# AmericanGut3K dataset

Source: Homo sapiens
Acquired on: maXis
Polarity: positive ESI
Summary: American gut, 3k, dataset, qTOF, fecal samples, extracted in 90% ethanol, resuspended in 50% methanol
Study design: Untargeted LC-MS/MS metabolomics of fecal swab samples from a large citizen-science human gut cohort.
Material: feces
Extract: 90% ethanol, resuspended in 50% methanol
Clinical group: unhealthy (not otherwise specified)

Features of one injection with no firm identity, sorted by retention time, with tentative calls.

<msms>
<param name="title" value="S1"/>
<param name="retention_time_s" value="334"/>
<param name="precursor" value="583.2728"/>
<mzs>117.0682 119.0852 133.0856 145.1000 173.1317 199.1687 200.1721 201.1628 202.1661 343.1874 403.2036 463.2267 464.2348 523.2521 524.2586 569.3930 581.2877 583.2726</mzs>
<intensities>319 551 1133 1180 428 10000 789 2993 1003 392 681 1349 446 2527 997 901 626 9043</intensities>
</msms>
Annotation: Best ion formula, uncertain: C27H44NaO12+. (p = 0.58).
Peaks:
119.0852 C9H11+
133.0856 C6H13O3+
145.1000 C11H13+
173.1317 C13H17+
199.1687 C12H23O2+
201.1628 C15H21+
463.2267 C23H36NaO8+
583.2726 C27H44NaO12+ (precursor)

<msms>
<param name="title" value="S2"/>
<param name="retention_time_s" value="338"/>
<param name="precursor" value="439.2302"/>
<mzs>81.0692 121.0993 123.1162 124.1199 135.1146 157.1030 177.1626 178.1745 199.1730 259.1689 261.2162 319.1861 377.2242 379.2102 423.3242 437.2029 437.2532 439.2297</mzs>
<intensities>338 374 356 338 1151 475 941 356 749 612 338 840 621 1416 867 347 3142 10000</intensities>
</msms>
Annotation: Best ion formula, uncertain: C21H36NaO8+.

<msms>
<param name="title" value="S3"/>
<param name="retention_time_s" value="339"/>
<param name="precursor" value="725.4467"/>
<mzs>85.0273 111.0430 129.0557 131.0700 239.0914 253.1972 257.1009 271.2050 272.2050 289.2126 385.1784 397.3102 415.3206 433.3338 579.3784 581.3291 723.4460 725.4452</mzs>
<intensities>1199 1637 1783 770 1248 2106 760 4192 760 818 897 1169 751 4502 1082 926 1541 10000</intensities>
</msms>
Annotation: Best ion formula, uncertain: C39H65O12+. This scan alone may not settle the call.

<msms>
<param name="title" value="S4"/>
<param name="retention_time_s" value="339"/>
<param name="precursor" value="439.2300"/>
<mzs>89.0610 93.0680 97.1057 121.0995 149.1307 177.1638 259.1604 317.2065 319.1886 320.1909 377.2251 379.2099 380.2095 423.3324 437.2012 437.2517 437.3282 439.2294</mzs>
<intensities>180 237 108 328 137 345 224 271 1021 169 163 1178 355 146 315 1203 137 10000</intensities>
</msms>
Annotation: Best ion formula, uncertain: C21H36NaO8+. This scan alone may not settle the call. (p = 0.82).
Peaks:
177.1638 C13H21+
317.2065 C18H30NaO3+
439.2294 C21H36NaO8+ (precursor)

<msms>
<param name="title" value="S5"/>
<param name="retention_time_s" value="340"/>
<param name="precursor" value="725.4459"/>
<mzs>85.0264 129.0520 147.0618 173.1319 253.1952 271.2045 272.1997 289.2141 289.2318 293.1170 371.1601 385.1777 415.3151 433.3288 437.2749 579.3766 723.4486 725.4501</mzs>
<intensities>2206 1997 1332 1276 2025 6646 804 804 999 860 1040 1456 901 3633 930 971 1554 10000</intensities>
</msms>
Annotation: Best ion formula, uncertain: C39H65O12+. (p = 0.86).
Possible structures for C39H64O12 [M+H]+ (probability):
CC1CCC2(OC1)OC1CC3C4CC(OC5OC(C)C(O)C(OC6OC(C)C(O)C(O)C6O)C5O)C5CC(O)CCC5(C)C4CCC3(C)C1C2C (0.19)
Torvonin A, CC1CCC2(OC1)OC1CC3C4CC(O)C5CC(OC6OC(C)C(O)C(O)C6OC6OC(C)C(O)C(O)C6O)CCC5(C)C4CCC3(C)C1C2C (0.15)
CC1CCC2(OC1)OC1CC3C4CCC5CC(O)CC(OC6OC(C)C(O)C(O)C6OC6OC(C)C(O)C(O)C6O)C5(C)C4CCC3(C)C1C2C (0.05)
CC1CCC(C(C)C2C(O)CC3C4CC=C5CC(OC6OC(CO)C(O)C(O)C6OC6OC(C)C(O)C(O)C6O)CCC5(C)C4CCC32C)OC1 (0.04)
other (0.57)
Peaks:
173.1319 C13H17+
253.1952 C19H25+
271.2045 C19H27O+
289.2141 C19H29O2+
293.1170 C19H17O3+
385.1777 C26H25O3+
433.3288 C27H45O4+
437.2749 C21H41O9+
725.4501 C39H65O12+ (precursor)

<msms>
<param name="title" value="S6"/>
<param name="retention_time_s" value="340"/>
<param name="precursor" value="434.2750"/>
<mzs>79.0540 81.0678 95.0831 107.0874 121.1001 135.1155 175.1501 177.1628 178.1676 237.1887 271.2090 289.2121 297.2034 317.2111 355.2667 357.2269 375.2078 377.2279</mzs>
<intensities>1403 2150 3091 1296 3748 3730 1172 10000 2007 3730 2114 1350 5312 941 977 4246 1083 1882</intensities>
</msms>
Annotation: Ion formula C21H40NO8+; adduct and structure open. This scan alone may not settle the call.

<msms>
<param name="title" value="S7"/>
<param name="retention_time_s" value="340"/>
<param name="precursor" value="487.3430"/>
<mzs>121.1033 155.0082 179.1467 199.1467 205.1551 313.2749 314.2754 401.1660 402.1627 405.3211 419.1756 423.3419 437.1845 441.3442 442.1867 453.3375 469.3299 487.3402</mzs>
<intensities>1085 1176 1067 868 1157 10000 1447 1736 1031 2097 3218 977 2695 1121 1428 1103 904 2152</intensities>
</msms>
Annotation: Best ion formula, uncertain: C30H47O5+. Much of the strong signal is not assigned to this ion.

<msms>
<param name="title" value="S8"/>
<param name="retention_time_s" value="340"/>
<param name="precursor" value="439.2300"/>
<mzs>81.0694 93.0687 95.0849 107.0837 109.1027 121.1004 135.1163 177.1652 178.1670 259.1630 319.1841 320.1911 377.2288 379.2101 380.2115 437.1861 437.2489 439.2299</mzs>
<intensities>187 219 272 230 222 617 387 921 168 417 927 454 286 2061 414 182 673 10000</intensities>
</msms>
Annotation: Best ion formula, uncertain: C21H36NaO8+. This scan alone may not settle the call. (p = 0.79).
Peaks:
81.0694 C6H9+
93.0687 C7H9+
95.0849 C7H11+
121.1004 C9H13+
135.1163 C10H15+
377.2288 C20H34NaO5+ (CH2O3 lost)
439.2299 C21H36NaO8+ (precursor)

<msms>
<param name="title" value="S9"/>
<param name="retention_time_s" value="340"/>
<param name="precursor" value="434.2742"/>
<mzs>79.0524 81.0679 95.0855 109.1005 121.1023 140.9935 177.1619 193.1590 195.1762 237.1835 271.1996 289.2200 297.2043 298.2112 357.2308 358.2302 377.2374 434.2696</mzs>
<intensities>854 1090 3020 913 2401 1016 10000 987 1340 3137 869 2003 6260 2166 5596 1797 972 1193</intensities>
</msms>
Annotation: Ion formula C21H40NO8+; adduct and structure open. This scan alone may not settle the call.

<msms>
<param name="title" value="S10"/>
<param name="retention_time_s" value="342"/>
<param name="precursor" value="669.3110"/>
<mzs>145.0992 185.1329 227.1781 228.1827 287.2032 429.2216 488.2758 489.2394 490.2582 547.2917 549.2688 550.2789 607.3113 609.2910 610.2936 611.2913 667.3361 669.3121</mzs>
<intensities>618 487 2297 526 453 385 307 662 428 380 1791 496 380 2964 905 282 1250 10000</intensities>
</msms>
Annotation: Best ion formula, uncertain: C31H50NaO14+. (p = 0.71).
Peaks:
185.1329 C14H17+
227.1781 C17H23+
429.2216 C23H34NaO6+
550.2789 C29H42O10+•
607.3113 C30H48NaO11+ (CH2O3 lost)
609.2910 C31H45O12+ (H5NaO2 lost)
669.3121 C31H50NaO14+ (precursor)

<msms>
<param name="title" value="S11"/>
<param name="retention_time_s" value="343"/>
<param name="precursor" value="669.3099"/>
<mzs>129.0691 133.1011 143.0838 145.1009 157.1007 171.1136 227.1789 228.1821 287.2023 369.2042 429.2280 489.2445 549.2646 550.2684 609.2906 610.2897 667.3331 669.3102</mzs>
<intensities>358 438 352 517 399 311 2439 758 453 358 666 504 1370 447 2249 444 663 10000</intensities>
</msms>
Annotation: Best ion formula, uncertain: C31H50NaO14+. (p = 0.71).
Peaks:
129.0691 C10H9+
133.1011 C10H13+
145.1009 C11H13+
157.1007 C12H13+
227.1789 C17H23+
369.2042 C21H30NaO4+
489.2445 C25H38NaO8+
549.2646 C27H42NaO10+
669.3102 C31H50NaO14+ (precursor)

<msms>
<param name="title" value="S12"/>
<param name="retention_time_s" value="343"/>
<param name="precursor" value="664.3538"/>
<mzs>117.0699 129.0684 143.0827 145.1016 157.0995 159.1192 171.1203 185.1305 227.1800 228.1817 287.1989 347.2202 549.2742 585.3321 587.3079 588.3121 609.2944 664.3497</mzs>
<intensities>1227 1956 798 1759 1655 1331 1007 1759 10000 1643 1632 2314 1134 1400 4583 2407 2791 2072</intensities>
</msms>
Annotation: Best ion formula, uncertain: C31H54NO14+. Another ion of the same compound would help confirm this. (p = 0.77).
Peaks:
117.0699 C9H9+
145.1016 C11H13+
227.1800 C17H23+
287.1989 C19H27O2+
347.2202 C21H31O4+
549.2742 C25H43NO12+•
587.3079 C29H47O12+ (C2H7NO2 lost)
588.3121 C29H48O12+•
609.2944 C27H47NO14+•
664.3497 C31H54NO14+ (precursor)

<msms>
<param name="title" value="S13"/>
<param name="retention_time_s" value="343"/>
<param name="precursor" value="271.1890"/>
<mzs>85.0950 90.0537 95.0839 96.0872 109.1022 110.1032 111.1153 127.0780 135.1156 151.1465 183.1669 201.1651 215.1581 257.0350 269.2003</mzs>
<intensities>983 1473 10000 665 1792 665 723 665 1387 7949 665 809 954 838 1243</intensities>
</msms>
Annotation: Ion formula C15H27O4+; adduct and structure open. This scan alone may not settle the call. Much of the strong signal is not assigned to this ion.

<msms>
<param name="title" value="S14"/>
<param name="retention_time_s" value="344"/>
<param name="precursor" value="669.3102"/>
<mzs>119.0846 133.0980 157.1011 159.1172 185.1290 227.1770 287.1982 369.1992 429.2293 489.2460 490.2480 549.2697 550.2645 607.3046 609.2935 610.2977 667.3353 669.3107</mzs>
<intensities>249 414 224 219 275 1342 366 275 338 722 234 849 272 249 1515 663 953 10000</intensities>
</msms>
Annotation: Best ion formula, uncertain: C31H50NaO14+. (p = 0.71).
Peaks:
119.0846 C9H11+
157.1011 C12H13+
159.1172 C12H15+
429.2293 C18H37O11+
489.2460 C25H38NaO8+
549.2697 C29H41O10+
607.3046 C30H48NaO11+ (CH2O3 lost)
669.3107 C31H50NaO14+ (precursor)

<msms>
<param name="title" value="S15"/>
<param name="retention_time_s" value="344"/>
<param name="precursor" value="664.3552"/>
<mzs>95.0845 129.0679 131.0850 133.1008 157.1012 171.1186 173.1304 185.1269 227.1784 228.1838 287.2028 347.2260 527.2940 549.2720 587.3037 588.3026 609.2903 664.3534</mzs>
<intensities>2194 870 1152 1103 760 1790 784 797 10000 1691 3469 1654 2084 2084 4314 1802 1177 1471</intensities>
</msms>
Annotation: Best ion formula, uncertain: C31H54NO14+. Another ion of the same compound would help confirm this. (p = 0.79).
Peaks:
95.0845 C7H11+
131.0850 C10H11+
133.1008 C10H13+
157.1012 C12H13+
227.1784 C17H23+
587.3037 C29H47O12+ (C2H7NO2 lost)
588.3026 C28H46NO12+ (C3H8O2 lost)
664.3534 C31H54NO14+ (precursor)

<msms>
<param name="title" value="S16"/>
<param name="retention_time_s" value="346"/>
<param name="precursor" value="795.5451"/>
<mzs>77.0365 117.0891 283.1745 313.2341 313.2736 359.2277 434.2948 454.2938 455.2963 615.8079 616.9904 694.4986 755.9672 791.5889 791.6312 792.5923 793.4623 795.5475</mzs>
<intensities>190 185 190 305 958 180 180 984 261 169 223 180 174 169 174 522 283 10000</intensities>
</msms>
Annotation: Best ion formula, uncertain: C39H80NaO14+. Another ion of the same compound would help confirm this.

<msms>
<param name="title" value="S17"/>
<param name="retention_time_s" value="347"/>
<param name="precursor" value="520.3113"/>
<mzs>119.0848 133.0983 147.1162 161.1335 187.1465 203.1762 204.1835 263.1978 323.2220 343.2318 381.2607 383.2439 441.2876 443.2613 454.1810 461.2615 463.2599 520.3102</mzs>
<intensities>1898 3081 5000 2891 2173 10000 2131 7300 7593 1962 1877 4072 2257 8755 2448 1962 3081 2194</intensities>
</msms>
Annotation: Ion formula C25H46NO10+; adduct and structure open. This scan alone may not settle the call. (p = 0.92).
Peaks:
119.0848 C9H11+
147.1162 C11H15+
187.1465 C14H19+
323.2220 C19H31O4+
381.2607 C22H37O5+
383.2439 C21H35O6+
443.2613 C23H39O8+ (C2H7NO2 lost)
461.2615 C22H39NO9+•
520.3102 C25H46NO10+ (precursor)

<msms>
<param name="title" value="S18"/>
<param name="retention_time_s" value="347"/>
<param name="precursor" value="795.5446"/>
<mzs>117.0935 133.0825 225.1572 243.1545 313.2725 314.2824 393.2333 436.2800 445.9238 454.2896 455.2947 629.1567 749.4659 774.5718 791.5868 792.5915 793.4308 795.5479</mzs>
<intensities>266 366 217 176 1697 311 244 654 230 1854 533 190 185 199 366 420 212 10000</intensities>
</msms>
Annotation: Best ion formula, uncertain: C39H80NaO14+. Another ion of the same compound would help confirm this.

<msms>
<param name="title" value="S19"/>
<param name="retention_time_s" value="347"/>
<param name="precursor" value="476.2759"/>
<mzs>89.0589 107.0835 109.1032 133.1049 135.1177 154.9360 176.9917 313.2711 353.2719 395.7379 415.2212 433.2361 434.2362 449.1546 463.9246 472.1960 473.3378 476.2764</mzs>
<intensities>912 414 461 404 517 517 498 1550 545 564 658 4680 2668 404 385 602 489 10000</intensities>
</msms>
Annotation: Ion formula C21H44NNaO7P+; adduct and structure open. This scan alone may not settle the call.

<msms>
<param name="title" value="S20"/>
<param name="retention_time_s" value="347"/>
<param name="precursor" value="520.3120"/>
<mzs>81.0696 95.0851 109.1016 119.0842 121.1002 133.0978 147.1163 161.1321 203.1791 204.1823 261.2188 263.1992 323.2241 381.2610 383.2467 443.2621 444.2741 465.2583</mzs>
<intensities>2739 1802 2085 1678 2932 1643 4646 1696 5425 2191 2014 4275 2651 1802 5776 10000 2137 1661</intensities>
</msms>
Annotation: Ion formula C25H46NO10+; adduct and structure open. This scan alone may not settle the call. (p = 0.92).
Peaks:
81.0696 C6H9+
95.0851 C7H11+
109.1016 C8H13+
121.1002 C9H13+
147.1163 C11H15+
161.1321 C12H17+
203.1791 C15H23+
263.1992 C17H27O2+
323.2241 C22H29NO+•
381.2610 C22H37O5+
383.2467 C24H33NO3+•
443.2621 C23H39O8+ (C2H7NO2 lost)

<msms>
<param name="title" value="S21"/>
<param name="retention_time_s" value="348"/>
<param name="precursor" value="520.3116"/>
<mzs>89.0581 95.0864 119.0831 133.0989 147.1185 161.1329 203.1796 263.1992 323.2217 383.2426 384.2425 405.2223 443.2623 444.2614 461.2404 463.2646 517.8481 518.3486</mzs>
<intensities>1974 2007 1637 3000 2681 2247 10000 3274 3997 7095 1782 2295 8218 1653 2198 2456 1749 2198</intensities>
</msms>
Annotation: Ion formula C25H46NO10+; adduct and structure open. This scan alone may not settle the call. (p = 0.92).
Peaks:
95.0864 C7H11+
161.1329 C12H17+
203.1796 C15H23+
263.1992 C17H27O2+
323.2217 C19H31O4+
383.2426 C21H35O6+
443.2623 C23H39O8+ (C2H7NO2 lost)

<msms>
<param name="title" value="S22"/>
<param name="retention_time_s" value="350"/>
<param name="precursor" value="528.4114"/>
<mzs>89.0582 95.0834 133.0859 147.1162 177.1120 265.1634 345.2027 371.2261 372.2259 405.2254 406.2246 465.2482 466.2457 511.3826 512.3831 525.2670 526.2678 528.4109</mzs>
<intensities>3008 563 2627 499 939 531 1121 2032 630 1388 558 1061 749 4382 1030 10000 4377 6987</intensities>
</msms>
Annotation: Likely formula C26H54O9 ([M+NH4]+, ion C26H58NO9+).

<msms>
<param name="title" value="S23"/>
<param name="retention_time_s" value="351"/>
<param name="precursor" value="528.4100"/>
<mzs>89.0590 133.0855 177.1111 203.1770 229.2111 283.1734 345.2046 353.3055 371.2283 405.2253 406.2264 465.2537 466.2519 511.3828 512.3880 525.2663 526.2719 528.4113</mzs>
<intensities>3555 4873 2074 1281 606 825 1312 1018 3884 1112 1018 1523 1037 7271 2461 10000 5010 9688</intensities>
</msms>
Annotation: Likely formula C26H54O9 ([M+NH4]+, ion C26H58NO9+).

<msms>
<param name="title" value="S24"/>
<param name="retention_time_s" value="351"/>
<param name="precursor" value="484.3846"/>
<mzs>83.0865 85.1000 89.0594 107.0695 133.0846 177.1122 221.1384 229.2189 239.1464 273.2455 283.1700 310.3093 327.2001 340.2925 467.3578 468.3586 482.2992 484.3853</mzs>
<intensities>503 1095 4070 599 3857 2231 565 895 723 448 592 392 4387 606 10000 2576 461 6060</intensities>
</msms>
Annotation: [M+NH4]+ of C24H50O8; a weak lead is CCCCCCCCCCOCCOCCOCCOCCOCCOCCOCCO or something close to it. Likely class: Organooxygen compounds. (p = 0.57).
Possible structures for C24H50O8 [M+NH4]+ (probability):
CCCCCCCCCCOCCOCCOCCOCCOCCOCCOCCO (0.57)
CC(C)CCCCCCCOCCOCCOCCOCCOCCOCCOCCO (0.06)
other (0.37)
Peaks:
85.1000 C6H13+
89.0594 C4H9O2+
107.0695 C4H11O3+
133.0846 C6H13O3+
177.1122 C8H17O4+
221.1384 C10H21O5+
327.2001 C14H31O8+
467.3578 C24H51O8+ (NH3 lost)
484.3853 C24H54NO8+ (precursor)

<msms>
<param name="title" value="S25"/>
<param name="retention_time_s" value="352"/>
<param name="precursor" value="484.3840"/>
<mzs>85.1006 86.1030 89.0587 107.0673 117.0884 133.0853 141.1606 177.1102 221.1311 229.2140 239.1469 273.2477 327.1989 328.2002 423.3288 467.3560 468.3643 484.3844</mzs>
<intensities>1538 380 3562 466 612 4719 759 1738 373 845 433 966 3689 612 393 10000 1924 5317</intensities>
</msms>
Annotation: [M+NH4]+ of C24H50O8; a weak lead is CCCCCCCCCCOCCOCCOCCOCCOCCOCCOCCO or something close to it. Likely class: Organooxygen compounds. (p = 0.57).
Possible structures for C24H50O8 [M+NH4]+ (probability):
CCCCCCCCCCOCCOCCOCCOCCOCCOCCOCCO (0.57)
CC(C)CCCCCCCOCCOCCOCCOCCOCCOCCOCCO (0.06)
other (0.37)
Peaks:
85.1006 C6H13+
89.0587 C4H9O2+
133.0853 C6H13O3+
239.1469 C10H23O6+
327.1989 C14H31O8+
467.3560 C24H51O8+ (NH3 lost)
484.3844 C24H54NO8+ (precursor)
